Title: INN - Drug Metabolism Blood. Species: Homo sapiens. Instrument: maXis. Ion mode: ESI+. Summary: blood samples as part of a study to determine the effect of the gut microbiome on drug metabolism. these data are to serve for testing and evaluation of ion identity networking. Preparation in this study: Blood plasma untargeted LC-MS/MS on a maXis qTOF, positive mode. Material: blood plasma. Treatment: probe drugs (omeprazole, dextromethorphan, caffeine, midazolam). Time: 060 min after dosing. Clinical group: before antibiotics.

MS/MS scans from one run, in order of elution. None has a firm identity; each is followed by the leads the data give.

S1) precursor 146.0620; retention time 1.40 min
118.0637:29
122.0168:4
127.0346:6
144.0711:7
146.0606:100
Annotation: Composition C9H8NO+; not identified further. Class: Indoles and derivatives. A better scan would help confirm this. Confidence 0.91.

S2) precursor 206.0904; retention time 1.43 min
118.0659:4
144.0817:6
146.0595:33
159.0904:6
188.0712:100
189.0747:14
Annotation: Ion formula probably C10H12N3O2+. This ion alone may not settle the call. Some main peaks are unassigned, so the spectrum may be mixed.

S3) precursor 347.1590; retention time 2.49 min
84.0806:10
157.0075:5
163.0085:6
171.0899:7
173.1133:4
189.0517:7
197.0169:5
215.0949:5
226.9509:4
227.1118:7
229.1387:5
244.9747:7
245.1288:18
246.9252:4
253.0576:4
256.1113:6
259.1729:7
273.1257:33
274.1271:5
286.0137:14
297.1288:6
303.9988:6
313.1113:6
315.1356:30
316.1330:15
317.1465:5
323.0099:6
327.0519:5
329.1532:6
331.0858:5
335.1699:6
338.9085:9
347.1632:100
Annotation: Neutral losses: CH2O to 317.1465. Composition C18H23N2O5+; not identified further. A better scan would help confirm this.

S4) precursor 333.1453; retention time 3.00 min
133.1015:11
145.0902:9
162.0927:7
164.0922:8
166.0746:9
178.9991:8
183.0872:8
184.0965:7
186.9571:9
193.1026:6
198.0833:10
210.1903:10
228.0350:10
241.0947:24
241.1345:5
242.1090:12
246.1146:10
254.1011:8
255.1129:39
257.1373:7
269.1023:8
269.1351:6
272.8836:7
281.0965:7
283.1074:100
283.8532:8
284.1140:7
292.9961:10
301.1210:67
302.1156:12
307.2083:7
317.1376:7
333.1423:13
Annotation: Neutral losses: CH4O to 301.1210. C17H21N2O5+; most likely C17H20N2O5 as [M+H]+. No structure assigned. A better scan would help confirm this. Confidence 0.87.

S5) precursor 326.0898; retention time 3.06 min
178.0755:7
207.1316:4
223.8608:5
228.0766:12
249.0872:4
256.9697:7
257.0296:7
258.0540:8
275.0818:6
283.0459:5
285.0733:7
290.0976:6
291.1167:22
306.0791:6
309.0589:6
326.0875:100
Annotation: Likely Midazolam, Cc1ncc2n1-c1ccc(Cl)cc1C(c1ccccc1F)=NC2 or a close isomer (C18H13ClFN3, [M+H]+). A better scan would help confirm this. Confidence 0.78.
Candidates for C18H13ClFN3 [M+H]+, with the chance of each: Midazolam, Cc1ncc2n1-c1ccc(Cl)cc1C(c1ccccc1F)=NC2, p=45% | not listed, p=55%

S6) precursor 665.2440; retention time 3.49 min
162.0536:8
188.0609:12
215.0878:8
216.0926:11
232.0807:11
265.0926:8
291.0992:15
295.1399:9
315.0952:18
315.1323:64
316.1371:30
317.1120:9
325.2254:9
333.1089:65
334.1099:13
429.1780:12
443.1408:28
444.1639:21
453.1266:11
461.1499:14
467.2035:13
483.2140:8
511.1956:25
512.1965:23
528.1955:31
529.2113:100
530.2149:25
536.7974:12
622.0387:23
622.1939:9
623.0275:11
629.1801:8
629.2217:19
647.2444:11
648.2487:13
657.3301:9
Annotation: Neutral losses: 2 H2O to 629.2217. Ranked ion formulas (unconfirmed): C32H41O15+ 0.33. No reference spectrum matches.

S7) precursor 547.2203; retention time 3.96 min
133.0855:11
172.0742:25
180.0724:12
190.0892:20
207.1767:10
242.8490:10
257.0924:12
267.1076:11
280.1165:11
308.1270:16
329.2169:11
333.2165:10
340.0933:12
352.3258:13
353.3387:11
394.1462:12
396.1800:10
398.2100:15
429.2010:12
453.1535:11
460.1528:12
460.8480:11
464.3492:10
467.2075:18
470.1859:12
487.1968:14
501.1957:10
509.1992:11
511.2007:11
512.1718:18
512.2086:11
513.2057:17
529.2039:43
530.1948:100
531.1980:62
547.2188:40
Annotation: Neutral losses: NH3 to 530.1948, 2 H2O to 511.2007, C2H4O2 to 487.1968. No formula scored well. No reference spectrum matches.

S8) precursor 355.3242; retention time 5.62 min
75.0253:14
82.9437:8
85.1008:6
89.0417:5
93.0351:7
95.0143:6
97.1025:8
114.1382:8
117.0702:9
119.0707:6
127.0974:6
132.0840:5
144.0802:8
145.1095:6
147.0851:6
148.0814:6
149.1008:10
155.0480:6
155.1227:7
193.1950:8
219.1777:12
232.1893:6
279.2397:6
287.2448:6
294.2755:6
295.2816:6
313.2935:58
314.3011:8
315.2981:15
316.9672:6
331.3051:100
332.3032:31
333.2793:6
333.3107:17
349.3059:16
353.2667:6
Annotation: Small ions: 97.1025 C7H13+, 85.1008 C6H13+. No formula scored well. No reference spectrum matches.

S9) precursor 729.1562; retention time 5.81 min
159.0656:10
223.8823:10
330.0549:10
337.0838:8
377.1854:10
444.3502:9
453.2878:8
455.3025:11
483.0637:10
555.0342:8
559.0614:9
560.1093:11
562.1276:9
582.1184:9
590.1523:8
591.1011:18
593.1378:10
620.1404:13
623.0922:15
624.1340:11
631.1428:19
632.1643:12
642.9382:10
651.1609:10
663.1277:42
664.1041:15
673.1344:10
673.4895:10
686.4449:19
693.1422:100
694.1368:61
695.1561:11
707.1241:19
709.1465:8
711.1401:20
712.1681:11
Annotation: Neutral losses: H2O to 711.1401. No formula scored well. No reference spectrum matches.

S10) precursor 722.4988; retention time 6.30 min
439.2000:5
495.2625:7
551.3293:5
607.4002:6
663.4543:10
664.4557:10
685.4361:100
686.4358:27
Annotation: Ranked ion formulas (unconfirmed): C37H73NO10P+ 0.08. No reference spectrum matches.

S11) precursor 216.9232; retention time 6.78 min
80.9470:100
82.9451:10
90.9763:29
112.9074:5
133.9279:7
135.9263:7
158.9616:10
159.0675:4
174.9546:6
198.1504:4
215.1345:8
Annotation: Reads as salt cluster ion (C2O2ClF3Na3+). A better scan would help confirm this. Confidence 0.94.

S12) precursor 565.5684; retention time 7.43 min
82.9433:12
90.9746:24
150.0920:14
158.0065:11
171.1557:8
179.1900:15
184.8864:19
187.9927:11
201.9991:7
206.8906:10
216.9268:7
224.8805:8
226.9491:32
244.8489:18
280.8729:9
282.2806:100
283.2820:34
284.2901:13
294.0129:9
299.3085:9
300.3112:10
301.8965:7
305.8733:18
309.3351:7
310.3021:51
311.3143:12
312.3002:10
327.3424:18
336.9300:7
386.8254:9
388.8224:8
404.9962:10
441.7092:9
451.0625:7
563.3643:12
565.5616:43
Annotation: Composition C36H73N2O2+; not identified further. A better scan would help confirm this. Some main peaks are unassigned, so the spectrum may be mixed.

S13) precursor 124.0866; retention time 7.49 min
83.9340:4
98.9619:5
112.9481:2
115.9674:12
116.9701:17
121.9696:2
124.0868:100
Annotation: Reads as inorganic or metal-containing ion. Confidence 0.80.
